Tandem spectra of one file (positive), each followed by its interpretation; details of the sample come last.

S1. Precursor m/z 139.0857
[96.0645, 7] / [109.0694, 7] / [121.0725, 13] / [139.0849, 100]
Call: The ion is C7H11N2O+. This scan alone may not settle the call. RT 5.8 min.

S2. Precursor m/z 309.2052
[85.0170, 6] / [86.0317, 11] / [87.0326, 12] / [115.0370, 39] <C5H7O3+> / [151.0757, 8] <C9H11O2+> / [161.0404, 4] / [161.0919, 9] / [173.1153, 15] <C9H17O3+> / [175.1137, 15] / [193.1093, 16] / [193.1347, 12] / [194.1281, 7] / [203.0890, 14] / [221.0614, 12] / [221.1149, 100] <C13H17O3+> / [222.0952, 8] / [235.1656, 12] / [237.9465, 11] / [251.2224, 5] / [253.1108, 7] / [253.1345, 10] / [259.1627, 9] / [264.1800, 7] / [277.1682, 13] / [281.2038, 5] / [291.1884, 13] / [307.2728, 5] / [309.2053, 92] <C18H29O4+ (precursor)>
Call: Ion formula probably C18H29O4+. This scan alone may not settle the call. Confidence 0.77. RT 5.9 min.

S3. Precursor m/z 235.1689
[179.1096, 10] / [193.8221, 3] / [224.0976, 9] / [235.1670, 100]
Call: The ion is C15H23O2+. This scan alone may not settle the call. RT 5.9 min.

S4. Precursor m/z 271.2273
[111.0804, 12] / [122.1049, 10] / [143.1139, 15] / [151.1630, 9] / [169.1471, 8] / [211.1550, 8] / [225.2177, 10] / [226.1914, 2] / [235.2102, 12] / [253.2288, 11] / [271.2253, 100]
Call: Ion formula probably C16H31O3+. This scan alone may not settle the call. RT 5.9 min.

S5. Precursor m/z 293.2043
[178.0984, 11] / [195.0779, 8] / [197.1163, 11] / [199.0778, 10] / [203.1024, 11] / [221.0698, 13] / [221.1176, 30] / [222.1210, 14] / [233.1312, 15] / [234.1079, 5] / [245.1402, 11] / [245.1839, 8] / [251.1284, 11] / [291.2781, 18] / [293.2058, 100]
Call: Ion formula probably C16H30NaO3+. Another ion of the same compound would help confirm this. RT 6.0 min.

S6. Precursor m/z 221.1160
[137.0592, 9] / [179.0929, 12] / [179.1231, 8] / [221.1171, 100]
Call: The ion is C13H17O3+. This scan alone may not settle the call. RT 6.0 min.

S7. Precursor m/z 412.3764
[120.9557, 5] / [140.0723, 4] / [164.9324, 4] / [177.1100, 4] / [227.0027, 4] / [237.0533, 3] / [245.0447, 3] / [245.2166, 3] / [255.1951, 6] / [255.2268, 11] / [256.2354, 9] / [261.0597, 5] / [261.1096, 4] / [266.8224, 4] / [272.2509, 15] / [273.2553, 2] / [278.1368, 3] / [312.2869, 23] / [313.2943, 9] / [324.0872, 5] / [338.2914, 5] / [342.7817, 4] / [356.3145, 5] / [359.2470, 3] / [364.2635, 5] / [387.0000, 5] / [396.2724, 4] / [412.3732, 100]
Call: The ion is C25H50NO3+. This scan alone may not settle the call. RT 6.0 min.

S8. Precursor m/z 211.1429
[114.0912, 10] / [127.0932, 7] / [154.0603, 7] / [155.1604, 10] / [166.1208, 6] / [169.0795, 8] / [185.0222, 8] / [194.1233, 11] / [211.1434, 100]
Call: Ion formula probably C11H19N2O2+. This scan alone may not settle the call. RT 6.1 min.

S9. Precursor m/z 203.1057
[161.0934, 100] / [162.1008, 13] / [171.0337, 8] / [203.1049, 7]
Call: The ion is C13H15O2+. This scan alone may not settle the call. Some main peaks are unassigned, so the spectrum may be mixed. RT 6.1 min.

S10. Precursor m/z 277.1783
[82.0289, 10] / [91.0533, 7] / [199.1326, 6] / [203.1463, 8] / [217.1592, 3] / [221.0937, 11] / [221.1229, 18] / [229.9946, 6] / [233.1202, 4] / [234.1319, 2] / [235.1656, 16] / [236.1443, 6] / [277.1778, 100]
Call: Ion formula probably C17H25O3+. This scan alone may not settle the call. RT 6.1 min.

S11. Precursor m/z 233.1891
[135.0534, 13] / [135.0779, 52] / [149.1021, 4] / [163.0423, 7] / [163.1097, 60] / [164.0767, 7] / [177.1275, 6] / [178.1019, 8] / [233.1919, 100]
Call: The ion is C16H25O+. This scan alone may not settle the call. RT 6.2 min.

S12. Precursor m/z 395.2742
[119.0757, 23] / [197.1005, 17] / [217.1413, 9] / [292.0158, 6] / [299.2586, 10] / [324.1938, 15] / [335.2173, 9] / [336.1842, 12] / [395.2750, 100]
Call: Ion formula probably C21H40NaO5+. Another ion of the same compound would help confirm this. RT 6.2 min.

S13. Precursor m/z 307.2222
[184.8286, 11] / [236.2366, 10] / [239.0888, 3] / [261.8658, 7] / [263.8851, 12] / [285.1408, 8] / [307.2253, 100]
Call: Ion formula probably C17H32NaO3+. Another ion of the same compound would help confirm this. RT 6.2 min.

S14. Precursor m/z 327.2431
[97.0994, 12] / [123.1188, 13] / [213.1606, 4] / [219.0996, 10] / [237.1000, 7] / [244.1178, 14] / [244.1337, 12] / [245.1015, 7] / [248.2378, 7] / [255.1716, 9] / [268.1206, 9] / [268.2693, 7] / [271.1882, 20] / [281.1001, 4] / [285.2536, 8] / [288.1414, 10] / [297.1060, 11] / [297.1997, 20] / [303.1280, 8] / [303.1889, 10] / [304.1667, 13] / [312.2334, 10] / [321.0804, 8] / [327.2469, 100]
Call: Ion formula probably C21H31N2O+. This scan alone may not settle the call. RT 6.2 min.

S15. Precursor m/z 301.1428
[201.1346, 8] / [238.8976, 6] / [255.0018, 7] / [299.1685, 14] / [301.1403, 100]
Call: Ion formula probably C16H22NaO4+. This scan alone may not settle the call. RT 6.3 min.

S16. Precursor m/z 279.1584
[121.0211, 9] / [149.0246, 100] <C8H5O3+> / [205.0264, 7] / [205.0850, 26] <C12H13O3+> / [206.0872, 7] / [220.2193, 4] / [221.1839, 5] / [223.1002, 6] / [224.0768, 6] / [233.1230, 4] / [244.2179, 4] / [257.1442, 7] / [275.1519, 12] / [277.1688, 4]
Call: [M+H]+ of C16H22O4; a weak lead is Dibutyl phthalate, CCCCOC(=O)c1ccccc1C(=O)OCCCC or something close to it. Class: Benzene and substituted derivatives. Confidence 0.60. RT 6.3 min.
Structure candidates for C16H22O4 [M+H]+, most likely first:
  Dibutyl phthalate, CCCCOC(=O)c1ccccc1C(=O)OCCCC 39%
  Butyl isobutyl phthalate, CCCCOC(=O)c1ccccc1C(=O)OCC(C)C 14%
  Diisobutyl phthalate, CC(C)COC(=O)c1ccccc1C(=O)OCC(C)C 4%
  not listed 43%

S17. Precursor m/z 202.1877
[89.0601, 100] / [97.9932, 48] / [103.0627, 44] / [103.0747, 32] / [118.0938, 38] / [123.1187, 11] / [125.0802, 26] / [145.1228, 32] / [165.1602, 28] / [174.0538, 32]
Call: Ion formula probably C12H25O2+. The selected precursor is its M+1 isotope peak. RT 6.3 min.

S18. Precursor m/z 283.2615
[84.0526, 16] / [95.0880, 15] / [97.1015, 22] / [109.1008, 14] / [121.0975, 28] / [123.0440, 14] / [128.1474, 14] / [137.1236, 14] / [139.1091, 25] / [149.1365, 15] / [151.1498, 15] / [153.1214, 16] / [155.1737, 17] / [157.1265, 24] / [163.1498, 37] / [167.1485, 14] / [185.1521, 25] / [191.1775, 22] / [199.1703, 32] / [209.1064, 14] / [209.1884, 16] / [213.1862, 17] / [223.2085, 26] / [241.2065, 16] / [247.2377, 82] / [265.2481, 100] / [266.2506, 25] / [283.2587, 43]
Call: The ion is C18H35O2+. RT 6.4 min.

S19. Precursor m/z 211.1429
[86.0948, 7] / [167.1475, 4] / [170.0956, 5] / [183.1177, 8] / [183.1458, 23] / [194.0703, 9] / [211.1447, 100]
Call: Ion C11H19N2O2+, likely [M+H]+ of C11H18N2O2; structure open. RT 6.4 min.

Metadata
Sample origin: Staphylococcus hominis
MS platform: maXis
Study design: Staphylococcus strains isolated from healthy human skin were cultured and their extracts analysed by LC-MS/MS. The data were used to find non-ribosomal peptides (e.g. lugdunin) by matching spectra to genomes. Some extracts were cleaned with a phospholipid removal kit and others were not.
Preparation in this study: Cultures in Tryptic Soy Broth, freeze-thawed to lyse cells, supernatant cleaned with Phree phospholipid removal plate using methanol, dried, resuspended in methanol with internal standard; LC-MS/MS on maXis qTOF.
Medium: Tryptic Soy Broth
Material: bacterial culture supernatant extract
Extract: methanol
Setting: healthy human skin isolate
Dataset: Staphylococcus healthy skin isolates
